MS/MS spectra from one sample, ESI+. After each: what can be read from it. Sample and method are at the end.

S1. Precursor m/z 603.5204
strong (>30%): 262.2527 [C18H32N+] 264.2685 [C18H34N+]
medium (5-30%): 263.2558 603.5172 [precursor] 280.2639 [C18H34NO+] 250.2519 [C17H32N+]
weak (<5%): 265.2727 82.0652 67.0543 252.2674
Identity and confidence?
Ion formula probably C36H72KN2O2+. This ion alone may not settle the call. Confidence 0.58. Retention 9.5 min.

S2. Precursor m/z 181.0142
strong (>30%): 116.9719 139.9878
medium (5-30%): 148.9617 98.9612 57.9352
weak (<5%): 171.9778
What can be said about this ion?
Likely inorganic or metal-containing ion. Confidence 0.80. Retention 9.5 min.

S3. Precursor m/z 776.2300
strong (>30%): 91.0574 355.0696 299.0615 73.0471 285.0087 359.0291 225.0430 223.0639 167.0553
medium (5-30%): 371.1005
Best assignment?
Likely siloxane background ion. Confidence 0.95. Retention 9.6 min.

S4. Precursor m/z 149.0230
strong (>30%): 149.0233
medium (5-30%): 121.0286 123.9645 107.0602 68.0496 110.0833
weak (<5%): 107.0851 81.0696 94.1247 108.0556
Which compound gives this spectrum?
Ion formula probably C8H5O3+. Retention 9.6 min.

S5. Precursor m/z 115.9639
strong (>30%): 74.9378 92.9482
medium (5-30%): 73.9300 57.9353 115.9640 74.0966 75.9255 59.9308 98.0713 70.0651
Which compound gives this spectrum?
Likely inorganic or metal-containing ion. Confidence 0.80. Retention 9.6 min.

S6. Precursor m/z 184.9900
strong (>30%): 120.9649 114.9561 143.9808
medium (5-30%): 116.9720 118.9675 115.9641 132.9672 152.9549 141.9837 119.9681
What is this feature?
Likely inorganic or metal-containing ion. Confidence 0.80. Retention 9.6 min.

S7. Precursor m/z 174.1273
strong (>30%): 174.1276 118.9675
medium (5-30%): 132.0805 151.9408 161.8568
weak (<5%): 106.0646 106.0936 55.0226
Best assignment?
C12H16N+; most likely C12H15N as [M+H]+. No structure assigned. Retention 9.7 min.

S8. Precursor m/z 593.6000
strong (>30%): 310.3095 [C20H40NO+]
medium (5-30%): 309.3248 292.2990 [C20H38N+] 327.3363 [C20H43N2O+] 264.2675 [C18H34N+] 382.7959 59.0495 [C3H7O+]
weak (<5%): 405.3089 341.0233 124.9927
Best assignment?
[M+H]+ of C38H76N2O2; probably CCCCCCCCCCCCCCCCCC(=O)NCCNC(=O)CCCCCCCCCCCCCCCCC or a near isomer. Confidence 0.72. Retention 9.7 min.
Structure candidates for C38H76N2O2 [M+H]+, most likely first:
- 0.72 CCCCCCCCCCCCCCCCCC(=O)NCCNC(=O)CCCCCCCCCCCCCCCCC
- 0.28 none of these

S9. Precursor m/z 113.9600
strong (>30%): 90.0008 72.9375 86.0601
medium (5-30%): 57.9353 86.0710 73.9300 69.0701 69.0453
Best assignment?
Likely inorganic or metal-containing ion. This scan alone may not settle the call. Confidence 0.78. Retention 9.7 min.

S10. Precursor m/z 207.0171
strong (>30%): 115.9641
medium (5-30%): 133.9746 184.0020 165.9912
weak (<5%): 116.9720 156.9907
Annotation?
Likely inorganic or metal-containing ion. Confidence 0.80. Retention 9.7 min.

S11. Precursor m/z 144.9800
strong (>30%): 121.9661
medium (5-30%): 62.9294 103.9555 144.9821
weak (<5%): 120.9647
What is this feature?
Likely inorganic or metal-containing ion. Confidence 0.80. Retention 9.7 min.

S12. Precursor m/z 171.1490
strong (>30%): 171.1495 [precursor] 89.0710 [C3H9N2O+ (loss of C6H10)] 72.0446 [C3H6NO+ (loss of C6H13N)]
medium (5-30%): 116.9723 83.0855 [C6H11+ (loss of C3H8N2O)]
weak (<5%): 55.0547 [C4H7+ (loss of C5H12N2O)] 139.9877 106.9504
Annotation?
Tentatively 3-Cyclohexyl-1,1-dimethylurea, CN(C)C(=O)NC1CCCCC1 (C9H18N2O, [M+H]+). Confidence 0.58. Retention 9.7 min.
Structure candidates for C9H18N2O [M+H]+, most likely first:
- 0.58 3-Cyclohexyl-1,1-dimethylurea, CN(C)C(=O)NC1CCCCC1
- 0.42 none of these

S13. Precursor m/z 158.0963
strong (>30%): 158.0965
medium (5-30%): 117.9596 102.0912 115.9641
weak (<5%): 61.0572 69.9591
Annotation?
Likely inorganic or metal-containing ion. This scan alone may not settle the call. Confidence 0.78. Retention 9.8 min.

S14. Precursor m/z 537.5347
strong (>30%): 282.2784 [C18H36NO+]
medium (5-30%): 281.2947 [C18H37N2+] 299.3050 [C18H39N2O+] 283.2812
weak (<5%): 537.5333 [precursor]
What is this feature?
Tentatively N-[2-(hexadecanoylamino)ethyl]hexadecanamide, CCCCCCCCCCCCCCCC(=O)NCCNC(=O)CCCCCCCCCCCCCCC or a related isomer (C34H68N2O2, [M+H]+). Confidence 0.68. Retention 9.8 min.
Structure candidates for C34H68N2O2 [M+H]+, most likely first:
- 0.68 N-[2-(hexadecanoylamino)ethyl]hexadecanamide, CCCCCCCCCCCCCCCC(=O)NCCNC(=O)CCCCCCCCCCCCCCC
- 0.32 none of these

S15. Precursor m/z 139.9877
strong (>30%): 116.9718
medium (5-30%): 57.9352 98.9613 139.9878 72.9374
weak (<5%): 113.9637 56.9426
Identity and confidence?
Likely inorganic or metal-containing ion. Confidence 0.80. Retention 9.9 min.

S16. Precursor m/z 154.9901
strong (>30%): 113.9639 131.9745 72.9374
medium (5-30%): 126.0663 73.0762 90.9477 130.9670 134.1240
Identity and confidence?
Likely inorganic or metal-containing ion. Confidence 0.80. Retention 10.0 min.

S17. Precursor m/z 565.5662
strong (>30%): 282.2785 [C18H36NO+] 310.3094 [C20H40NO+]
medium (5-30%): 281.2944 [C18H37N2+] 309.3256 [C20H41N2+] 299.3052 [C18H39N2O+] 327.3361 [C20H43N2O+] 283.2834 311.3117 565.5679 [precursor]
What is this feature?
[M+H]+ of C36H72N2O2; probably N-[2-(hexadecanoylamino)ethyl]octadecanamide, CCCCCCCCCCCCCCCCCC(=O)NCCNC(=O)CCCCCCCCCCCCCCC or a near isomer. Class: Fatty Acyls. Confidence 0.73. Retention 10.0 min.
Structure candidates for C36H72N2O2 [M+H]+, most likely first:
- 0.73 N-[2-(hexadecanoylamino)ethyl]octadecanamide, CCCCCCCCCCCCCCCCCC(=O)NCCNC(=O)CCCCCCCCCCCCCCC
- 0.27 none of these

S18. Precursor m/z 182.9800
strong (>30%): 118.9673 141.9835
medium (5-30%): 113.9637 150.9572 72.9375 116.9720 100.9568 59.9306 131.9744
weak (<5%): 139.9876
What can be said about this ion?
Likely inorganic or metal-containing ion. Confidence 0.80. Retention 10.1 min.

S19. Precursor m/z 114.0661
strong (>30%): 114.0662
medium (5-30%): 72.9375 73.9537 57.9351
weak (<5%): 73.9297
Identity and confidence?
Ion formula probably C4H8N3O+. Retention 10.1 min.

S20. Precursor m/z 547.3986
strong (>30%): 193.0131 [C9H5O5+] 305.1379 [C17H21O5+] 71.0858 [C5H11+]
medium (5-30%): 57.0704 [C4H9+] 113.1325 [C8H17+]
weak (<5%): 306.1419 264.2672 323.1488 338.1573
What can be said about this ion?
C33H55O6+; most likely C33H54O6 as [M+H]+. No structure assigned. Confidence 1.00. Retention 10.1 min.
Structure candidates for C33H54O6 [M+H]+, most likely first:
- 0.30 Tris(2-ethylhexyl)trimellitate, CCCCC(CC)COC(=O)c1ccc(C(=O)OCC(CC)CCCC)c(C(=O)OCC(CC)CCCC)c1
- 0.12 tris(6-methylheptyl) benzene-1,2,4-tricarboxylate, CC(C)CCCCCOC(=O)c1ccc(C(=O)OCCCCCC(C)C)c(C(=O)OCCCCCC(C)C)c1
- 0.11 trioctyl benzene-1,2,4-tricarboxylate, CCCCCCCCOC(=O)c1ccc(C(=O)OCCCCCCCC)c(C(=O)OCCCCCCCC)c1
- 0.04 tris(2-ethylhexyl) benzene-1,2,3-tricarboxylate, CCCCC(CC)COC(=O)c1cccc(C(=O)OCC(CC)CCCC)c1C(=O)OCC(CC)CCCC
- 0.04 tris(6-methylheptyl) benzene-1,2,3-tricarboxylate, CC(C)CCCCCOC(=O)c1cccc(C(=O)OCCCCCC(C)C)c1C(=O)OCCCCCC(C)C
- 0.39 none of these

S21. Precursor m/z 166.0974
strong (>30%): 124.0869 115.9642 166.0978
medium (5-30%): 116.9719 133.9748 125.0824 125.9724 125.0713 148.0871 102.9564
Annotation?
Ion formula C8H12N3O+; adduct and structure open. This scan alone may not settle the call. Retention 10.2 min.

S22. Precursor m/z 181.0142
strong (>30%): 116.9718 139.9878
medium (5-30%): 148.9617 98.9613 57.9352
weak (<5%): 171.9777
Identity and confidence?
Likely inorganic or metal-containing ion. Confidence 0.80. Retention 10.2 min.

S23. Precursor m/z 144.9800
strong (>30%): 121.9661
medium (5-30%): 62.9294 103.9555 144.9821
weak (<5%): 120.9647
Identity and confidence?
Likely inorganic or metal-containing ion. This scan alone may not settle the call. Confidence 0.78. Retention 10.2 min.

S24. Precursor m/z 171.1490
strong (>30%): 171.1492 [precursor] 89.0710 [C3H9N2O+ (loss of C6H10)] 72.0446 [C3H6NO+ (loss of C6H13N)]
medium (5-30%): 116.9719 83.0860 [C6H11+ (loss of C3H8N2O)] 93.0907 121.9566 132.1479 93.9841 55.0547 [C4H7+ (loss of C5H12N2O)]
What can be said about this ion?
C9H19N2O+; most likely C9H18N2O as [M+H]+. No structure assigned. Confidence 0.87. Retention 10.2 min.
Structure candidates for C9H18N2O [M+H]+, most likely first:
- 0.19 3-Cyclohexyl-1,1-dimethylurea, CN(C)C(=O)NC1CCCCC1
- 0.81 none of these

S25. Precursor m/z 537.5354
strong (>30%): 282.2783 [C18H36NO+]
medium (5-30%): 281.2950 [C18H37N2+] 299.3049 [C18H39N2O+] 283.2836 476.4815 [C32H62NO+ (loss of C2H7NO)] 114.0297
What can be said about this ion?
Tentatively N-[2-(hexadecanoylamino)ethyl]hexadecanamide, CCCCCCCCCCCCCCCC(=O)NCCNC(=O)CCCCCCCCCCCCCCC or a related isomer (C34H68N2O2, [M+H]+). Confidence 0.68. Retention 10.3 min.
Structure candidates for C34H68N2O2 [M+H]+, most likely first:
- 0.68 N-[2-(hexadecanoylamino)ethyl]hexadecanamide, CCCCCCCCCCCCCCCC(=O)NCCNC(=O)CCCCCCCCCCCCCCC
- 0.32 none of these

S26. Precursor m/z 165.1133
strong (>30%): 115.9641 124.0868 [C6H10N3+ (loss of C2H3N)] 165.1137 [precursor] 83.0605 [C4H7N2+ (loss of C4H6N2)] 148.0865 [C8H10N3+ (loss of NH3)]
medium (5-30%): 116.9719 133.9748 123.0915 [C7H11N2+ (loss of CH2N2)]
weak (<5%): 59.0608 [C2H7N2+ (loss of C6H6N2)] 125.0822 [C5H9N4+ (loss of C3H4)]
What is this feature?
Ion formula probably C8H13N4+. Confidence 0.88. Retention 10.3 min.

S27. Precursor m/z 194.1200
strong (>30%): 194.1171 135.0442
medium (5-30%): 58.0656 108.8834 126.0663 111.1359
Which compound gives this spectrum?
Low-mass fragments fit 58.0656 C3H8N+. Retention 10.3 min.

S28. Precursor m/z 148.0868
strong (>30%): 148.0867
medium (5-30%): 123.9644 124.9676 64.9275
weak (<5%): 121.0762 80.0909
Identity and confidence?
Ion formula C8H10N3+; adduct and structure open. This scan alone may not settle the call. Retention 10.4 min.

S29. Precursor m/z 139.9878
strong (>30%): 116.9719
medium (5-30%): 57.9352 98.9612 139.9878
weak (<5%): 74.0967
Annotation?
Likely inorganic or metal-containing ion. Confidence 0.80. Retention 10.4 min.

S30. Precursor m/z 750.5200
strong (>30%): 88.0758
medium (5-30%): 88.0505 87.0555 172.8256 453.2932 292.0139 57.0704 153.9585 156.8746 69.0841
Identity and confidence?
Low-mass fragments fit 88.0758 C4H10NO+, 87.0555 C3H7N2O+, 57.0704 C4H9+. Retention 10.5 min.

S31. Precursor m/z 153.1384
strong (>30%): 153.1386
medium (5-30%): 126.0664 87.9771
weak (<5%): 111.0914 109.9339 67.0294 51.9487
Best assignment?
Ion formula probably C9H17N2+. This scan alone may not settle the call. Retention 10.5 min.

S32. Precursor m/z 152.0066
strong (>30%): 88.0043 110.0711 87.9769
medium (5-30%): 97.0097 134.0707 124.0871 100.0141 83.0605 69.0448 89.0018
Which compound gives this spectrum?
No annotation. Retention 10.6 min.

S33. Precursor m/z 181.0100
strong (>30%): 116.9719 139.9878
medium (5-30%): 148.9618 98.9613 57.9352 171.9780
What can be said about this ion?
Likely inorganic or metal-containing ion. Confidence 0.80. Retention 10.7 min.

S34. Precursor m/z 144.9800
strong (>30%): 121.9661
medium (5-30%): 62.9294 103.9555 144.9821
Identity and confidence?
Likely inorganic or metal-containing ion. This scan alone may not settle the call. Confidence 0.78. Retention 10.7 min.

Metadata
Organism or sample type: Mus musculus
Acquired on: Q Exactive
Preparation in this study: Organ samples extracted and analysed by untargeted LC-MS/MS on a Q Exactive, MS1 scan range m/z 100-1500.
This injection: material: heart; sex: female
Title: ABX 3D Mouse Plates 22-28
